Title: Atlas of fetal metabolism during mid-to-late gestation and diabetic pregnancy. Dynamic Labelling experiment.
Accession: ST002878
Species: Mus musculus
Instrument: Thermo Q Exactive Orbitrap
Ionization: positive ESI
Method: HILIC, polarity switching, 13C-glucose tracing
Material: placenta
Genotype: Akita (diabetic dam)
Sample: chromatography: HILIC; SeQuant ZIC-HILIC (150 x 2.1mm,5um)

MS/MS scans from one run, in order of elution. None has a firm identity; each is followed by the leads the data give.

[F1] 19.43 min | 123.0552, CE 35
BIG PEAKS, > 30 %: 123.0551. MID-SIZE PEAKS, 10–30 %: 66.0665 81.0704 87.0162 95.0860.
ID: Ion formula probably C6H7N2O+. The spectrum may be mixed.

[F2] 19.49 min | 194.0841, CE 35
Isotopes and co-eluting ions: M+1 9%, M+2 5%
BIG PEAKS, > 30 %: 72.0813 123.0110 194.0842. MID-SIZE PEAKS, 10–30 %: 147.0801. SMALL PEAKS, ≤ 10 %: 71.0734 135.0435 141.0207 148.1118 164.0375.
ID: Ion formula probably C7H16NO3S+.
Peak assignments: m/z 194.0842 precursor | m/z 164.0375 C5H10NO3S+ (loss of C2H6) | m/z 123.0110 C3H7O3S+ (loss of C4H9N) | m/z 72.0813 C4H10N+

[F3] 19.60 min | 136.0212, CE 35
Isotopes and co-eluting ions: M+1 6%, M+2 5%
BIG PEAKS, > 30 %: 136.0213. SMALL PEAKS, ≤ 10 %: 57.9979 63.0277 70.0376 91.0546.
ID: Ion formula probably C7H6NS+.
